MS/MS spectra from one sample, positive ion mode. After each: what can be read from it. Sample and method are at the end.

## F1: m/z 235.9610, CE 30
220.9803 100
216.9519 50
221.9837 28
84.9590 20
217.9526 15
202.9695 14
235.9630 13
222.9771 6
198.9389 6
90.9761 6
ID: Likely inorganic or metal-containing ion. Retention 63 s.

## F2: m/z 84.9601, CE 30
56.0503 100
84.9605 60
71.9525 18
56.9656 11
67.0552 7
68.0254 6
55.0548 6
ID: Losses from the precursor: CO to 56.9656. No formula scored well. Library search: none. Retention 11 s.

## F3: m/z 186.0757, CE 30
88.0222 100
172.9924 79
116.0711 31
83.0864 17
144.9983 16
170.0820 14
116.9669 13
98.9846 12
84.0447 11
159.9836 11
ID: The ion is C8H12NO4+. Another ion of the same compound would help confirm this. Some main peaks are unassigned, so the spectrum may be mixed. The spectrum may be mixed. Retention 110 s.

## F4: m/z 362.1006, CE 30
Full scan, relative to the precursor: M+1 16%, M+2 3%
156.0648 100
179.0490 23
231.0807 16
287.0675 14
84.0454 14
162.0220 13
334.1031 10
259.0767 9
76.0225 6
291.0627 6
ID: C13H20N3O7S+; most likely C13H19N3O7S as [M+H]+. No structure assigned. Retention 146 s.

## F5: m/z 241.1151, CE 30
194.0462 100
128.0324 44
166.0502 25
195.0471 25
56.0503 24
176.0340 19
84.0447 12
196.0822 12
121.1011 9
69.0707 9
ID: The ion is C9H18N2NaO4+. Another ion of the same compound would help confirm this. Retention 129 s.

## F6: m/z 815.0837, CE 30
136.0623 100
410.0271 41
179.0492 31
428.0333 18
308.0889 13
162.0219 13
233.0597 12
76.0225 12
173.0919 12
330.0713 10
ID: Small ions: 136.0623 C5H6N5+. Often a marker: 136.0623 (protonated adenine); isomers are possible. No formula scored well. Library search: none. Retention 101 s.

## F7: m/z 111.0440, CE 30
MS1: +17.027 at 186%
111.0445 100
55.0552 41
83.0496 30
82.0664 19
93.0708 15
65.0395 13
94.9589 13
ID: C6H7O2+; most likely C6H6O2 as [M+H]+. No structure assigned. Retention 119 s.
Peaks:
55.0552 C4H7+
65.0395 C5H5+
83.0496 C5H7O+
111.0445 C6H7O2+ precursor
Candidates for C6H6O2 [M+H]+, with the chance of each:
Hydroquinone, Oc1ccc(O)cc1 (0.16)
Catechol, Oc1ccccc1O (0.10)
Resorcinol, Oc1cccc(O)c1 (0.05)
none of these (0.69)

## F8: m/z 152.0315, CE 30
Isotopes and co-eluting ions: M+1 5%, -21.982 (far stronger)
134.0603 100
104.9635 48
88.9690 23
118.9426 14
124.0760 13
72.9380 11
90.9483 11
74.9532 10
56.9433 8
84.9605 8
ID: The ion is C5H7NNaO3+. Another ion of the same compound would help confirm this. Some main peaks are unassigned, so the spectrum may be mixed. Retention 116 s.

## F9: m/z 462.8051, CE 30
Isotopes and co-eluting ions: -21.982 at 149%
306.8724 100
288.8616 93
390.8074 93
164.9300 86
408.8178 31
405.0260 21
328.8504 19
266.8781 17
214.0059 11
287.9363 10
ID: Likely inorganic or metal-containing ion. Retention 77 s.

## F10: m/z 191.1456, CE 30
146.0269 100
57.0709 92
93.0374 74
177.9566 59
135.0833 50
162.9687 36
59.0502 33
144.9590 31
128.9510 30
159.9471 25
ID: Losses from the precursor: C4H8 to 135.0833. No formula scored well. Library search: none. Retention 112 s.

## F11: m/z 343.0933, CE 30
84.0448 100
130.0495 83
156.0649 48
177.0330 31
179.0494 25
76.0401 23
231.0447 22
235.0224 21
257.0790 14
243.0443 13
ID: Small ions: 84.0448 C4H6NO+, 76.0401 C2H6NO2+. Often a marker: 84.0448 (glutamate or glutamine fragment); isomers are possible. No formula scored well. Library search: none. Retention 168 s.

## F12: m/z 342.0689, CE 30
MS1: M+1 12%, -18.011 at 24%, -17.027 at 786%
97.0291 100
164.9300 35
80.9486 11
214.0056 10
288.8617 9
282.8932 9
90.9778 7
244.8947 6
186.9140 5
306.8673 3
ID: Likely inorganic or metal-containing ion. Retention 89 s.

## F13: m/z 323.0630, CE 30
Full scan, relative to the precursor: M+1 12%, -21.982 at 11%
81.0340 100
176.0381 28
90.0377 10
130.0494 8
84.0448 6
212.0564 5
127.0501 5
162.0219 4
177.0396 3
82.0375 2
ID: [M+H]+ of C10H15N2O8P; a weak lead is Thymidine 5'-monophosphate, Cc1cn(C2CC(O)C(COP(=O)(O)O)O2)c(=O)nc1O or something close to it. Retention 144 s.
Peaks:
81.0340 C5H5O+
84.0448 C4H6NO+
127.0501 C5H7N2O2+
130.0494 C5H8NO3+
212.0564 C9H10NO5+
Candidates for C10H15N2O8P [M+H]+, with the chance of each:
Thymidine 5'-monophosphate, Cc1cn(C2CC(O)C(COP(=O)(O)O)O2)c(=O)nc1O (0.17)
none of these (0.83)

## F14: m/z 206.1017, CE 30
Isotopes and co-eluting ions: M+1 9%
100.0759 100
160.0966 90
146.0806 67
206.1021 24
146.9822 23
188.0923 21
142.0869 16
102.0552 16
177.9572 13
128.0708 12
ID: C8H16NO5+; most likely C8H15NO5 as [M+H]+. No structure assigned. This spectrum alone may not be enough to confirm it. Retention 106 s.
Peaks:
100.0759 C5H10NO+
102.0552 C4H8NO2+
128.0708 C6H10NO2+
142.0869 C7H12NO2+
160.0966 C7H14NO3+
188.0923 C8H14NO4+
206.1021 C8H16NO5+ precursor

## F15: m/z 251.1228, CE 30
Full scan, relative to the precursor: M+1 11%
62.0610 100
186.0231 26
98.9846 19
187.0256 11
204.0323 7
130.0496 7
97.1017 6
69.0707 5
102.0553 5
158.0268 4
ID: Best ion formula, uncertain: C9H19N2O6+. Another ion of the same compound would help confirm this. Retention 124 s.
Peaks:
62.0610 C2H8NO+
69.0707 C5H9+
97.1017 C7H13+
102.0553 C4H8NO2+
130.0496 C5H8NO3+

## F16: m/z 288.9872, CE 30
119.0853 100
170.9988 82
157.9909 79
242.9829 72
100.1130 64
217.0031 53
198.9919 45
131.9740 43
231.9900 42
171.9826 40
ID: Losses from the precursor: CH2O2 to 242.9829. No formula scored well. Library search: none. Retention 126 s.

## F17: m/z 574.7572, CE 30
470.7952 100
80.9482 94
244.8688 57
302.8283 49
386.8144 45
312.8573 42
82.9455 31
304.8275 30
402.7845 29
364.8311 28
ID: Likely inorganic or metal-containing ion. Retention 67 s.

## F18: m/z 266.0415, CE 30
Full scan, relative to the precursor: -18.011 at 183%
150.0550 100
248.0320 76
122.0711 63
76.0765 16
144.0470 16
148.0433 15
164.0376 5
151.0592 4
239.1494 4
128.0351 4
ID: Best ion formula, uncertain: C10H13KNO5+. Another ion of the same compound would help confirm this. Retention 127 s.
Peaks:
76.0765 C3H10NO+
128.0351 C5H6NO3+
150.0550 C8H8NO2+
248.0320 C10H11KNO4+

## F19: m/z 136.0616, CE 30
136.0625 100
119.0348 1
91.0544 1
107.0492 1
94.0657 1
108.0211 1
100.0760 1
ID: The ion is C5H6N5+. May be an in-source fragment. Retention 91 s.

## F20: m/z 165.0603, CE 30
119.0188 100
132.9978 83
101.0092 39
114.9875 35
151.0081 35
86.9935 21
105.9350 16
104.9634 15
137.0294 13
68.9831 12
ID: Losses from the precursor: C2H4 to 137.0294, C2H6O to 119.0188. No formula scored well. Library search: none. Retention 61 s.

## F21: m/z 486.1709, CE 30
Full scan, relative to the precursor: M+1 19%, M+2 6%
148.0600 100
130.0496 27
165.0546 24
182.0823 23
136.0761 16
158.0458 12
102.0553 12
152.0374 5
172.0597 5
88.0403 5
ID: Small ions: 158.0458 C6H8NO4+, 136.0761 C8H10NO+, 102.0553 C4H8NO2+. Often a marker: 136.0761 (tyrosine immonium); isomers are possible. No formula scored well. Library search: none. Retention 137 s.

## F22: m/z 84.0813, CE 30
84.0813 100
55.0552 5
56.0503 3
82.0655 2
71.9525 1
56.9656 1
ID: Losses from the precursor: C2H4 to 56.0503. Small ions: 82.0655 C5H8N+. No formula scored well. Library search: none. Retention 67 s.

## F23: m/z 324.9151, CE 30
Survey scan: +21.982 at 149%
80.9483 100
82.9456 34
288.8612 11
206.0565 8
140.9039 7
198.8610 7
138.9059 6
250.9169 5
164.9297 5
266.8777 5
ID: Likely inorganic or metal-containing ion. Retention 67 s.

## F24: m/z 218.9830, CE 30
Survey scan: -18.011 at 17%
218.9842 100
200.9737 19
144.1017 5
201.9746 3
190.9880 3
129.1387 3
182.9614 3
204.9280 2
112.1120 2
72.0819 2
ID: Best ion formula, uncertain: C7H4N2NaO3S+. This spectrum alone may not be enough to confirm it. Retention 60 s.

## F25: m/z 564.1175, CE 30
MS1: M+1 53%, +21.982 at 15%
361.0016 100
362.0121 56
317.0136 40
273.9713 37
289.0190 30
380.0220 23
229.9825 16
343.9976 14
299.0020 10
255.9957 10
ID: No formula scored well. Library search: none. Retention 166 s.

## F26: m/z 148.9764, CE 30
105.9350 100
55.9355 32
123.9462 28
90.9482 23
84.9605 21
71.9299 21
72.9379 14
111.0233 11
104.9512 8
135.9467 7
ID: Likely inorganic or metal-containing ion. Retention 10 s.

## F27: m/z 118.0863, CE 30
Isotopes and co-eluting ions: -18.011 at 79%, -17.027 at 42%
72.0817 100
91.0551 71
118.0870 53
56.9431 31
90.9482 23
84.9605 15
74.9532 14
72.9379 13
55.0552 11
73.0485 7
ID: The ion is C5H12NO2+. Some main peaks are unassigned, so the spectrum may be mixed. Retention 168 s.

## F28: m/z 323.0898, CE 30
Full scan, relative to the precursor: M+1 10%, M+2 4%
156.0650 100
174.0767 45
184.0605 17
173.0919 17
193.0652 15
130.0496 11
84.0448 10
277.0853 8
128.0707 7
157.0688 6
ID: C11H19N2O7S+; most likely C11H18N2O7S as [M+H]+. No structure assigned. Class: Carboxylic acids and derivatives. Retention 150 s.
Peaks:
84.0448 C4H6NO+
128.0707 C6H10NO2+
130.0496 C5H8NO3+
173.0919 C7H13N2O3+
174.0767 C7H12NO4+
184.0605 C8H10NO4+
193.0652 C6H13N2O3S+
277.0853 C10H17N2O5S+
Candidates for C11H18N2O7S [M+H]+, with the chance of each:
CC(NC(CCC(=O)O)C(=O)O)C(=O)NC(CS)C(=O)O (in silico) (0.15)
none of these (0.85)

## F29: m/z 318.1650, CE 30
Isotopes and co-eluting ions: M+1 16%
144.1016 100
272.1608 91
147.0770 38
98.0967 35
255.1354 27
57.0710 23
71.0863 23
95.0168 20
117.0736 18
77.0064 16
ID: Losses from the precursor: CH2O2 to 272.1608. Small ions: 147.0770 C5H11N2O3+, 98.0967 C6H12N+, 71.0863 C5H11+. No formula scored well. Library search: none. Retention 131 s.

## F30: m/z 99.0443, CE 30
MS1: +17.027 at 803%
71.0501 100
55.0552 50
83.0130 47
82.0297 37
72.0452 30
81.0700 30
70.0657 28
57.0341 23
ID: Losses from the precursor: CO to 71.0501, C2H2O to 57.0341, CO2 to 55.0552. Small ions: 83.0130 C4H3O2+, 57.0341 C3H5O+. No formula scored well. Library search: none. Retention 101 s.

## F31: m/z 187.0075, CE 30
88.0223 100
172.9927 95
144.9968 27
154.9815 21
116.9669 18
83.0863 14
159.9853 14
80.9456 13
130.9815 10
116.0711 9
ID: No formula scored well. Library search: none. The spectrum may be mixed. Retention 133 s.

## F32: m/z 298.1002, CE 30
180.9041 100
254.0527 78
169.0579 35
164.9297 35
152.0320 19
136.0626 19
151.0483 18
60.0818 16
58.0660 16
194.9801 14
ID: C10H17N3NaO6+; most likely C10H17N3O6 as [M+Na]+. No structure assigned. Another ion of the same compound would help confirm this. Retention 81 s.
Peaks:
58.0660 C3H8N+
60.0818 C3H10N+
151.0483 C5H8N2NaO2+
152.0320 C5H7NNaO3+
254.0527 C8H11N2NaO6+•

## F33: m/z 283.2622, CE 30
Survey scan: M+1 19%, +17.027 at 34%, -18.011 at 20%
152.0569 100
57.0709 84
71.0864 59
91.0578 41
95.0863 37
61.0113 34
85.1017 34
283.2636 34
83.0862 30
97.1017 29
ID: The ion is C18H35O2+. Retention 180 s.
Peaks:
57.0709 C4H9+
71.0864 C5H11+
83.0862 C6H11+
85.1017 C6H13+
95.0863 C7H11+
97.1017 C7H13+
283.2636 C18H35O2+ precursor

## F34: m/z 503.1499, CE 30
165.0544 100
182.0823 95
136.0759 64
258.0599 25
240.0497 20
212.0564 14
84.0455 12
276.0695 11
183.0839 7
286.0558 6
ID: Best ion formula, uncertain: C20H27N2O13+. Retention 137 s.
Peaks:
84.0455 C4H6NO+
136.0759 C8H10NO+
165.0544 C9H9O3+
182.0823 C9H12NO3+
212.0564 C9H10NO5+
286.0558 C11H12NO8+
Candidates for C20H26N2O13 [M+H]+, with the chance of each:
O=C(O)CCC(NC(=O)C(O)C(O)C(O)C(O)C(=O)O)C(=O)NC(Cc1ccc(O)cc1)C(=O)O (in silico) (0.13)
none of these (0.87)

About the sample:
Organism or sample type: Homo sapiens
Mass spectrometer: Agilent 6545 QTOF
Preparation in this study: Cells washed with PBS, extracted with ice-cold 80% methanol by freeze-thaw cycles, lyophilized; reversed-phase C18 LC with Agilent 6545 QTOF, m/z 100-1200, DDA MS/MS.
Material: breast cancer cells
Genotype: control (empty vector)
Extract: 80% methanol
Strain: MDA-MB-231
Sample: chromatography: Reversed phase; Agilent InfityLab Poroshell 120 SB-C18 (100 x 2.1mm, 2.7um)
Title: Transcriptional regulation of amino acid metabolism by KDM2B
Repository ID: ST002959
